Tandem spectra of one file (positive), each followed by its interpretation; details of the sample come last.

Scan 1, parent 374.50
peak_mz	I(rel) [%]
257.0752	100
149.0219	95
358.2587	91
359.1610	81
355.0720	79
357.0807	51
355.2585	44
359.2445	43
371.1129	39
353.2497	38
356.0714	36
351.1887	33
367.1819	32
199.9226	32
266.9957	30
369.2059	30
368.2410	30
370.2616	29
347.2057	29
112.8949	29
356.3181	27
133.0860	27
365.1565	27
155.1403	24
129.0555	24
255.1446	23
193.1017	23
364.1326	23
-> Reads as siloxane background ion. This scan alone may not settle the call. (p = 0.93). tR 12.4 min.

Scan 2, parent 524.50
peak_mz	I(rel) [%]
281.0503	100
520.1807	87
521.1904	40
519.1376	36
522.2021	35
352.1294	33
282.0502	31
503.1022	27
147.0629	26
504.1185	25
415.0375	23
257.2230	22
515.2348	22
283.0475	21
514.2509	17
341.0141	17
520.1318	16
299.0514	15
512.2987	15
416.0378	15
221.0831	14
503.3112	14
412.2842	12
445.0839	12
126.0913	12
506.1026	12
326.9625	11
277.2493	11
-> Reads as siloxane background ion. This scan alone may not settle the call. (p = 0.93). tR 12.4 min.

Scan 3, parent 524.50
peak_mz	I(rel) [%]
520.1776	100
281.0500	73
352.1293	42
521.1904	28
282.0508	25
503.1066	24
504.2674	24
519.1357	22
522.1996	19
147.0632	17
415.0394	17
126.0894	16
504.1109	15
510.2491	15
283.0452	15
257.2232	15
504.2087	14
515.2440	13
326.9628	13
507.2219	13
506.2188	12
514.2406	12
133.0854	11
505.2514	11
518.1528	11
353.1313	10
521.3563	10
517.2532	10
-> Reads as siloxane background ion. This scan alone may not settle the call. (p = 0.93). tR 12.4 min.

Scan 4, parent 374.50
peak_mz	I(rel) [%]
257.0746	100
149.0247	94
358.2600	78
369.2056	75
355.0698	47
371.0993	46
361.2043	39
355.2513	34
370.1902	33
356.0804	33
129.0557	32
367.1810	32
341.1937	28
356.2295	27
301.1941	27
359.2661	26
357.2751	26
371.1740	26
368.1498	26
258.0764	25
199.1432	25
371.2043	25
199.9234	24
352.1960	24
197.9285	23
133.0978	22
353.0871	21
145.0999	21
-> Reads as siloxane background ion. This scan alone may not settle the call. (p = 0.93). tR 12.3 min.

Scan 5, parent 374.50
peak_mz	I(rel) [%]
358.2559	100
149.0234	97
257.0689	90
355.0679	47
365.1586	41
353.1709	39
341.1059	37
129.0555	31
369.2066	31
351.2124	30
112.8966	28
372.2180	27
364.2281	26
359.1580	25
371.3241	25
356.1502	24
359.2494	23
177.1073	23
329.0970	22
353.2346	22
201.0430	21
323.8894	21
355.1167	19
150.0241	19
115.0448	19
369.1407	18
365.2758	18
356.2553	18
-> Reads as siloxane background ion. This scan alone may not settle the call. (p = 0.93). tR 12.4 min.

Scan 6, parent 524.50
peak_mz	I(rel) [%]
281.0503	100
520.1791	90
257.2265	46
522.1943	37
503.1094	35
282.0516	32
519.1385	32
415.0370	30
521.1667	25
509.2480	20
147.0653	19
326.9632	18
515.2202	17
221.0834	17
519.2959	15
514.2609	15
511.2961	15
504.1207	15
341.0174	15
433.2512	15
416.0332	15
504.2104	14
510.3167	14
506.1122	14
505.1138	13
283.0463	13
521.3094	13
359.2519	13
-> Reads as siloxane background ion. This scan alone may not settle the call. (p = 0.93). tR 12.3 min.

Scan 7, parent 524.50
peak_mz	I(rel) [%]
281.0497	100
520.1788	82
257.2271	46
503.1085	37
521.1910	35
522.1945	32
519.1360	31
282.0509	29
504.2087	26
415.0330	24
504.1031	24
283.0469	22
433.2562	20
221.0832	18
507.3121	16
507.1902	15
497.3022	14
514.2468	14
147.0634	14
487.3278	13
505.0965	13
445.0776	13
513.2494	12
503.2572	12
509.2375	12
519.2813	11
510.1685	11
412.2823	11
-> Reads as siloxane background ion. This scan alone may not settle the call. (p = 0.93). tR 12.4 min.

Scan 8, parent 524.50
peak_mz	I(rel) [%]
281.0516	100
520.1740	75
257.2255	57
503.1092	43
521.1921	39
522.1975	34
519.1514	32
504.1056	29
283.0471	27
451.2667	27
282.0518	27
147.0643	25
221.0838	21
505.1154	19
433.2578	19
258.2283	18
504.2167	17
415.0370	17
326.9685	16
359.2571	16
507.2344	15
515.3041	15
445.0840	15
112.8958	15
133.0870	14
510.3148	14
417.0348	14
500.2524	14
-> Reads as siloxane background ion. This scan alone may not settle the call. (p = 0.93). tR 12.3 min.

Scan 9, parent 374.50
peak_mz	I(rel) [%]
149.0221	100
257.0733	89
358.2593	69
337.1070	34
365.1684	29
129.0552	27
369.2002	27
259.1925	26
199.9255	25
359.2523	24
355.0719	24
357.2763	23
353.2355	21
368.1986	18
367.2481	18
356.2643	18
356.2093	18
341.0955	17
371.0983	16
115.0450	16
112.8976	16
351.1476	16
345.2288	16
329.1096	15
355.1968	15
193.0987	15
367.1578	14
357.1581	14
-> Reads as siloxane background ion. This scan alone may not settle the call. (p = 0.93). tR 12.3 min.

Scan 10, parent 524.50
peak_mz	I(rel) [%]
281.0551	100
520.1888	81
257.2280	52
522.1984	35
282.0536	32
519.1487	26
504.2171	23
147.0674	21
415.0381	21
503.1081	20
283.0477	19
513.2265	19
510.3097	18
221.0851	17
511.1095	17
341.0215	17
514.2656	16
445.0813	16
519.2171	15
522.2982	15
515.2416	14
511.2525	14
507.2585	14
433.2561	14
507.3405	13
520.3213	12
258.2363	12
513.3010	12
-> Reads as siloxane background ion. This scan alone may not settle the call. (p = 0.93). tR 12.3 min.

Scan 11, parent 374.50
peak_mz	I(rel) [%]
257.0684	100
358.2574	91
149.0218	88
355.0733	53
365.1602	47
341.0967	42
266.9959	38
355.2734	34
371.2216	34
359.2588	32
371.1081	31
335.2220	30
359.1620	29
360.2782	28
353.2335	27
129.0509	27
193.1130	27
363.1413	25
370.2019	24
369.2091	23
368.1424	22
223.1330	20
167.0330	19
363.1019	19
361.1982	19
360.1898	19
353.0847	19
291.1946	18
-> Reads as siloxane background ion. This scan alone may not settle the call. (p = 0.93). tR 12.4 min.

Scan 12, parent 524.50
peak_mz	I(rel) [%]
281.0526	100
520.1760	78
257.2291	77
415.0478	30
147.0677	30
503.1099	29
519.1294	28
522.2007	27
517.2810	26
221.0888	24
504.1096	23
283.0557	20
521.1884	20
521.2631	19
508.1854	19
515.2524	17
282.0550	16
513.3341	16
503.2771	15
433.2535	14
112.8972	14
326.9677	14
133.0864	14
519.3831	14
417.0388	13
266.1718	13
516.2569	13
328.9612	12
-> Reads as siloxane background ion. This scan alone may not settle the call. (p = 0.93). tR 12.3 min.

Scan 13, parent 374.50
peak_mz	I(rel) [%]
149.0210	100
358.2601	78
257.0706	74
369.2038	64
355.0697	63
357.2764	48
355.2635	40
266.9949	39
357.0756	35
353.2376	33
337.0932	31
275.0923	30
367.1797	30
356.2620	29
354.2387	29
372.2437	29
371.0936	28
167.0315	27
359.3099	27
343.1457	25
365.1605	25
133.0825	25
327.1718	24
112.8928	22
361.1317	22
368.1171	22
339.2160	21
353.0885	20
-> Reads as siloxane background ion. This scan alone may not settle the call. (p = 0.93). tR 12.3 min.

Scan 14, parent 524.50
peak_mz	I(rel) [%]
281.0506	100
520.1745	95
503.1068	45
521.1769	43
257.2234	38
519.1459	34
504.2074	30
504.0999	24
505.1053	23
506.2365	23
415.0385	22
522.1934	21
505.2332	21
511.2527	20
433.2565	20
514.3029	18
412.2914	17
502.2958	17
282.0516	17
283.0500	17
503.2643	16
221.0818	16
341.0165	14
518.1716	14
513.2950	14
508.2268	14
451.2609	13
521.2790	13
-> Reads as siloxane background ion. This scan alone may not settle the call. (p = 0.93). tR 12.4 min.

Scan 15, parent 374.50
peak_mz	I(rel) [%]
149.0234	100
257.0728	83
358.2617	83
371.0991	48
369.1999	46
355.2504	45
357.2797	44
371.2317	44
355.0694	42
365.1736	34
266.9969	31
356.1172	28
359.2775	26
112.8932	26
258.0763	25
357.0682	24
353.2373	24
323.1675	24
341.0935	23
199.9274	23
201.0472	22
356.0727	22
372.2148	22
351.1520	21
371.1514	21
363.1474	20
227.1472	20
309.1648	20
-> Reads as siloxane background ion. This scan alone may not settle the call. (p = 0.93). tR 12.4 min.

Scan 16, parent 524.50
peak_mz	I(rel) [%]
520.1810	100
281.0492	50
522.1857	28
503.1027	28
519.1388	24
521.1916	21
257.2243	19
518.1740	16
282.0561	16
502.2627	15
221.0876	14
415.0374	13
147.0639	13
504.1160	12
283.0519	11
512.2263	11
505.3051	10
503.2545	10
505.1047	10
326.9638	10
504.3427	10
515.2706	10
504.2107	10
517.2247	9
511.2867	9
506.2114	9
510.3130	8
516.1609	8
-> Reads as siloxane background ion. This scan alone may not settle the call. (p = 0.93). tR 12.4 min.

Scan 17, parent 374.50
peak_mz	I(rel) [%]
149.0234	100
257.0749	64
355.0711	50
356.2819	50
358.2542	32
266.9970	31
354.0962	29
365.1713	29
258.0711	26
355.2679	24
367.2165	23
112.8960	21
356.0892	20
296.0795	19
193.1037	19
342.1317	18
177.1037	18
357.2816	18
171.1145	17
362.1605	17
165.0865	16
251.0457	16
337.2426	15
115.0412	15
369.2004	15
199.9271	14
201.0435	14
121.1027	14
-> Reads as siloxane background ion. This scan alone may not settle the call. (p = 0.93). tR 12.4 min.

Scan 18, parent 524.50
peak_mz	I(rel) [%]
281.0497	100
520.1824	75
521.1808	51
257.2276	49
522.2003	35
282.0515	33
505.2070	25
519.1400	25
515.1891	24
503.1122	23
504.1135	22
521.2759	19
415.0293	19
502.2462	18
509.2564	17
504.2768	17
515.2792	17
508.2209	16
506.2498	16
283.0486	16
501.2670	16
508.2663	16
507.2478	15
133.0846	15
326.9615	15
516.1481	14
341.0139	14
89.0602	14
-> Reads as siloxane background ion. This scan alone may not settle the call. (p = 0.93). tR 12.3 min.

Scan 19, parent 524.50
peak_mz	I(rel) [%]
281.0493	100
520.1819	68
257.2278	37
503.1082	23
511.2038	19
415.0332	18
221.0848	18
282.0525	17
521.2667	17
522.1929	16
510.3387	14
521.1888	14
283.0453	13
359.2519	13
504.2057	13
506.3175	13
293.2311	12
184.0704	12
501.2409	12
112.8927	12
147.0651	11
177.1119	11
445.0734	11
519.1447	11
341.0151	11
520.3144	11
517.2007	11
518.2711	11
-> Reads as siloxane background ion. This scan alone may not settle the call. (p = 0.93). tR 12.4 min.

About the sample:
Organism or sample type: Homo sapiens
MS platform: TripleTOF 5600+
This injection: method: SWATH positive mode; clinical group: NASH without carcinoma; material: serum
Dataset: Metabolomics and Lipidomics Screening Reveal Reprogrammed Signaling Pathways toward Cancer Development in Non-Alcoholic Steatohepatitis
Keywords: NASH, HCC, Cancer, Metabolomics
